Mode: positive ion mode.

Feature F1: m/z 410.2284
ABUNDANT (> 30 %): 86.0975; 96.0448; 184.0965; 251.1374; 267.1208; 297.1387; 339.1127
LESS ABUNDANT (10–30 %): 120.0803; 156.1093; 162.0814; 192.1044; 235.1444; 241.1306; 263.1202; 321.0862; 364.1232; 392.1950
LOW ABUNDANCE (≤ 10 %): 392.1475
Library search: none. No confident formula. Fragments with one fitting formula: 120.0803 C8H10N+, 86.0975 C5H12N+. Commonly read as 120.0803 (phenylalanine immonium), 86.0975 (leucine or isoleucine immonium), though other structures fit. It comes off at 12.6 min.

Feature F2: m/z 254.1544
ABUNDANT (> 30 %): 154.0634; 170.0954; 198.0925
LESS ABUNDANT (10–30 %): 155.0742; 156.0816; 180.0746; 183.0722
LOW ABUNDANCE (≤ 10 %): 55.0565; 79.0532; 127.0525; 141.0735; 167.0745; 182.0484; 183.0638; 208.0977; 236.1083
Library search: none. No confident formula. Precursor loses C4H8 to 198.0925. Fragments with one fitting formula: 156.0816 C11H10N+. It comes off at 12.7 min.

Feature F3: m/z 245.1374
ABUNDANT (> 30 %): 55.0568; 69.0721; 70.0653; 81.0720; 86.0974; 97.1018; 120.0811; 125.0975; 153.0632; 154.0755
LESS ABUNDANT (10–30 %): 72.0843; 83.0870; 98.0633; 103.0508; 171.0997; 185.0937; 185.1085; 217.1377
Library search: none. No confident formula. Precursor loses C3H9NO2 to 154.0755. Fragments with one fitting formula: 120.0811 C8H10N+, 97.1018 C7H13+, 86.0974 C5H12N+, 70.0653 C4H8N+. Commonly read as 120.0811 (phenylalanine immonium), 86.0974 (leucine or isoleucine immonium), 70.0653 (proline immonium), though other structures fit. It comes off at 12.5 min.

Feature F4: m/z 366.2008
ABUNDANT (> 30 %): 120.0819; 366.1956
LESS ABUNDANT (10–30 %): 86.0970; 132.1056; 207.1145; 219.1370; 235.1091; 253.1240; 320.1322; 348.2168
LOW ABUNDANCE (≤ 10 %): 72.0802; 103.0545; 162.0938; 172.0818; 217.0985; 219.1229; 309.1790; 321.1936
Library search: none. No confident formula. Fragments with one fitting formula: 120.0819 C8H10N+, 103.0545 C8H7+, 86.0970 C5H12N+, 72.0802 C4H10N+. Commonly read as 120.0819 (phenylalanine immonium), 86.0970 (leucine or isoleucine immonium), though other structures fit. It comes off at 12.7 min.

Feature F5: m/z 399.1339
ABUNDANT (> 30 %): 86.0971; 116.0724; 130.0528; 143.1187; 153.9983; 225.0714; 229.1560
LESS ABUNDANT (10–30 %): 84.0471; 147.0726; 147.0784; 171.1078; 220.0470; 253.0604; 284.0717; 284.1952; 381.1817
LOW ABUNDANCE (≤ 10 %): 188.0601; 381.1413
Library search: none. No confident formula. Fragments with one fitting formula: 143.1187 C7H15N2O+, 86.0971 C5H12N+. Commonly read as 86.0971 (leucine or isoleucine immonium), though other structures fit. It comes off at 12.6 min.

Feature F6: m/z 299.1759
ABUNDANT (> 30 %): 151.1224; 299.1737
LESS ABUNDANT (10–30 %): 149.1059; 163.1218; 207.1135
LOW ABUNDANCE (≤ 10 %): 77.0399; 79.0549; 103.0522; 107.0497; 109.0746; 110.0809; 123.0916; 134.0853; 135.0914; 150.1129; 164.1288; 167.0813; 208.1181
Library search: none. No confident formula. Fragments with one fitting formula: 164.1288 C7H18NO3+, 150.1129 C6H16NO3+, 135.0914 C8H11N2+, 107.0497 C7H7O+, 79.0549 C6H7+. It comes off at 12.7 min.

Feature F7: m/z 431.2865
ABUNDANT (> 30 %): 86.0969 [C5H12N+]; 173.1275 [C8H17N2O2+]; 245.1824
LESS ABUNDANT (10–30 %): 72.0798 [C4H10N+]; 141.1025 [C7H13N2O+]; 159.1083; 185.1639 [C10H21N2O+]; 187.1060; 201.1219; 272.1714; 282.1721 [C15H24NO4+]; 282.1791; 300.2001; 385.1723; 413.1811
LOW ABUNDANCE (≤ 10 %): 245.2026; 298.0912; 413.1337
Ion formula probably C20H39N4O6+. It comes off at 12.6 min.

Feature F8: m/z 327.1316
ABUNDANT (> 30 %): 180.0628 [C7H11NNaO3+]; 327.1308 [precursor]
LESS ABUNDANT (10–30 %): 98.9849; 177.0545 [C10H9O3+]
LOW ABUNDANCE (≤ 10 %): 70.0670; 142.0455; 152.0361; 152.0609; 153.0721; 154.1311; 162.0529 [C7H9NNaO2+]; 182.1233; 184.8669; 188.0717 [C11H10NO2+]; 198.1064; 273.1701; 281.1487; 309.1865
Ion formula probably C16H20N2NaO4+. It comes off at 12.7 min.

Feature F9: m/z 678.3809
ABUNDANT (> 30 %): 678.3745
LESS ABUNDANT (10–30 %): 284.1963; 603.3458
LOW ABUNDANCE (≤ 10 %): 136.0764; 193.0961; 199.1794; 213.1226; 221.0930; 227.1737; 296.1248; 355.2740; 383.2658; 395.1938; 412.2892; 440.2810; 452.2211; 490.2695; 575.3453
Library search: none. No confident formula. Fragments with one fitting formula: 136.0764 C8H10NO+. Commonly read as 136.0764 (tyrosine immonium), though other structures fit. It comes off at 12.6 min.

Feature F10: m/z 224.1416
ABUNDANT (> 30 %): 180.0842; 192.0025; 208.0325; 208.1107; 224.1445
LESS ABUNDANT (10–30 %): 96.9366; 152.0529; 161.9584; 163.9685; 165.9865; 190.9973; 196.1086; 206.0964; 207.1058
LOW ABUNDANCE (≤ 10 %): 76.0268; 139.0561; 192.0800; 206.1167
Ion formula probably C16H18N+. The call may need more than this one scan. Some main peaks are unassigned, so the spectrum may be mixed. It comes off at 12.6 min.

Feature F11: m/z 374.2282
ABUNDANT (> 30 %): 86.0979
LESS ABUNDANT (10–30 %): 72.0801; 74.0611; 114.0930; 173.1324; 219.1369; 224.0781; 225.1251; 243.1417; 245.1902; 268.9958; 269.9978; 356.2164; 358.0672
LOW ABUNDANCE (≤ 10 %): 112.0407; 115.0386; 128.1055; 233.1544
Ion formula probably C17H32N3O6+. This ion alone may not settle the call. It comes off at 12.7 min.

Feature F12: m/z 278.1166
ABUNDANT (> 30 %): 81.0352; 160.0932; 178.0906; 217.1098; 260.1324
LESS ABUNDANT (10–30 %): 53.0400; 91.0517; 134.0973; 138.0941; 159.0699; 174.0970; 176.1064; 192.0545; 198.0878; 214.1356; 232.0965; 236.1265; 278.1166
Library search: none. No confident formula. Fragments with one fitting formula: 134.0973 C9H12N+. It comes off at 12.6 min.

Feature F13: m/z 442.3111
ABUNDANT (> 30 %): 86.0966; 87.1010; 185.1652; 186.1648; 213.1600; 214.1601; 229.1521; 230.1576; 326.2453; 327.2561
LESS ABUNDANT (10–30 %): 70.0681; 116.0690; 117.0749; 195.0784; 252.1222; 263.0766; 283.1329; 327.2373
Ion C22H41N4O5+, likely [M+H]+ of C22H40N4O5; structure open. The selected precursor is its M+1 isotope peak. It comes off at 12.7 min.

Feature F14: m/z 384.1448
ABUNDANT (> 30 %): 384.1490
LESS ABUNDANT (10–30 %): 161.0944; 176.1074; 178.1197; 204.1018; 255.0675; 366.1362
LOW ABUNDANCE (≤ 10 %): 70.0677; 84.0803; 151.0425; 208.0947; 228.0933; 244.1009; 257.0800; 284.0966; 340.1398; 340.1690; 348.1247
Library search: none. Formula candidates: C16H27NNaO6S+ 0.15. Precursor loses H2O to 366.1362, 2 H2O to 348.1247. Fragments with one fitting formula: 84.0803 C5H10N+. Commonly read as 84.0803 (lysine or pipecolate immonium), though other structures fit. It comes off at 12.6 min.

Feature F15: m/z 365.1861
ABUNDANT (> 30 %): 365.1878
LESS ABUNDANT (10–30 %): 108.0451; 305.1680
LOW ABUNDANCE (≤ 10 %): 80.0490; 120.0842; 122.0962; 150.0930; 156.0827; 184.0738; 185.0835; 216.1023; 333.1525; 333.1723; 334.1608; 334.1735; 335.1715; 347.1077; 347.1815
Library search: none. No confident formula. Fragments with one fitting formula: 122.0962 C8H12N+, 108.0451 C6H6NO+, 80.0490 C5H6N+. It comes off at 12.6 min.

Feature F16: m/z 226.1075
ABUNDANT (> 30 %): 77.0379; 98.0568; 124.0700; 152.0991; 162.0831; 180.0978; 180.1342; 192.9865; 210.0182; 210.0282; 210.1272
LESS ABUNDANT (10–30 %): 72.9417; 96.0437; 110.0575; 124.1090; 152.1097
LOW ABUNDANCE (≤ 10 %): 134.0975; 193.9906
Ion formula probably C11H16NO4+. The call may need more than this one scan. Some main peaks are unassigned, so the spectrum may be mixed. It comes off at 12.6 min.

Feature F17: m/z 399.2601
ABUNDANT (> 30 %): 86.0971 [C5H12N+]; 116.0697; 143.1176 [C7H15N2O+]; 153.9939; 171.1122 [C8H15N2O2+]; 225.0695; 229.1547 [C11H21N2O3+]; 284.1982 [C14H26N3O3+]
LESS ABUNDANT (10–30 %): 70.0668; 130.0493 [C5H8NO3+]; 239.1719 [C8H23N4O4+]
LOW ABUNDANCE (≤ 10 %): 75.0570; 84.0456 [C4H6NO+]; 147.0780; 381.1481
[M+H]+ of C19H34N4O5; a weak lead is Ile-Gly-Leu-Pro, CCC(C)C(N)C(=O)NCC(=O)NC(CC(C)C)C(=O)N1CCCC1C(=O)O or something close to it. It comes off at 12.6 min.

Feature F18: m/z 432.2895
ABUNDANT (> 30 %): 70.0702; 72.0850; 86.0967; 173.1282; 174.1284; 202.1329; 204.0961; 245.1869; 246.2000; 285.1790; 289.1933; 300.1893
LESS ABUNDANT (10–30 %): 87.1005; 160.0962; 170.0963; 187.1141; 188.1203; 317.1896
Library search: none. No confident formula. Fragments with one fitting formula: 174.1284 C12H16N+, 170.0963 C12H12N+, 86.0967 C5H12N+. Commonly read as 86.0967 (leucine or isoleucine immonium), though other structures fit. It comes off at 12.6 min.

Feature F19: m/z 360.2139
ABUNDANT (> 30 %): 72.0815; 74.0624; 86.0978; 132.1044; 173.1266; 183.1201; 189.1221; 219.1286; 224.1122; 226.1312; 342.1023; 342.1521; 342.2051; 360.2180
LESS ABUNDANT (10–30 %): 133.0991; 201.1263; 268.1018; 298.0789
Ion formula probably C16H30N3O6+. The call may need more than this one scan. Some main peaks are unassigned, so the spectrum may be mixed. It comes off at 12.7 min.

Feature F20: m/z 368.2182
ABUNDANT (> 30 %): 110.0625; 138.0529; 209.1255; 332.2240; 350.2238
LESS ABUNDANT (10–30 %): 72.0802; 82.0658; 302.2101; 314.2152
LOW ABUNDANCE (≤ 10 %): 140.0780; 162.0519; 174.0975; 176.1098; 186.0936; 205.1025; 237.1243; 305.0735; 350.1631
Ion formula probably C18H30N3O5+. This ion alone may not settle the call. Some main peaks are unassigned, so the spectrum may be mixed. It comes off at 12.6 min.

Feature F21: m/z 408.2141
ABUNDANT (> 30 %): 86.0959 [C5H12N+]; 120.0814 [C8H10N+]; 136.0757 [C8H10NO+]; 197.1266; 243.1321; 249.1234 [C13H17N2O3+]; 249.1547; 263.1759 [C15H23N2O2+]; 277.1148; 390.2041 [C20H28N3O5+ (H2O lost)]
LESS ABUNDANT (10–30 %): 123.0778; 192.0876 [C7H14NO5+]; 215.1409 [C13H17N3+•]; 263.1590 [C11H23N2O5+]; 277.1292; 291.2005; 295.1221 [C18H17NO3+•]; 309.1877
Ion formula probably C20H30N3O6+. The call may need more than this one scan. It comes off at 12.7 min.
Candidates for C20H29N3O6 [M+H]+, with the chance of each: CC(C)CC(NC(=O)CCC(N)C(=O)O)C(=O)NC(Cc1ccccc1)C(=O)O (in silico), p=0.11; CCC(C)C(NC(=O)CCC(N)C(=O)O)C(=O)NC(Cc1ccccc1)C(=O)O, p=0.07; not listed, p=0.82

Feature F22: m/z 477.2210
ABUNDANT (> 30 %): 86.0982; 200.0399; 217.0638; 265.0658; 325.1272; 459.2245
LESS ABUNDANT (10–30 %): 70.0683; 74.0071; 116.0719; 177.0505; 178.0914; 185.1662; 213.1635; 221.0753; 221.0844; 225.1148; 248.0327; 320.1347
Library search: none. No confident formula. Fragments with one fitting formula: 116.0719 C5H10NO2+. It comes off at 12.6 min.

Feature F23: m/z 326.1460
ABUNDANT (> 30 %): 326.1467 [precursor]
LESS ABUNDANT (10–30 %): 181.0806
LOW ABUNDANCE (≤ 10 %): 56.9678; 72.0820 [C4H10N+]; 86.0974 [C5H12N+]; 102.0881; 131.0469 [C7H8NaO+]; 174.0964; 202.0777; 223.0857; 224.0686 [C12H11NNaO2+]; 224.1018; 251.1071; 252.1335; 280.1205 [C15H17N2NaO2+•]
Ion C16H21N3NaO3+, likely [M+Na]+ of C16H21N3O3; structure open. This ion alone may not settle the call. It comes off at 12.6 min.

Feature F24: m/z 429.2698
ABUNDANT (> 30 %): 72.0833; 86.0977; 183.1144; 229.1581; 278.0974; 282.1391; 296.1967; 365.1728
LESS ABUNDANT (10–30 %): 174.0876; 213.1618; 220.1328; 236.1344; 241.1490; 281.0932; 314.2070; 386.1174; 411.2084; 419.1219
Ion formula probably C20H37N4O6+. A better scan would help confirm this. It comes off at 12.7 min.

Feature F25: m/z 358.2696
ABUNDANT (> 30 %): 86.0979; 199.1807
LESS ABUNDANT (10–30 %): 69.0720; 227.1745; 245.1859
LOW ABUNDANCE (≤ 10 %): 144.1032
The ion is C18H36N3O4+. It comes off at 12.6 min.

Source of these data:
Source given for the study: vinegar
Instrument: Agilent 5977B,  TripleTOF5600
Material: commercial vinegar
Project: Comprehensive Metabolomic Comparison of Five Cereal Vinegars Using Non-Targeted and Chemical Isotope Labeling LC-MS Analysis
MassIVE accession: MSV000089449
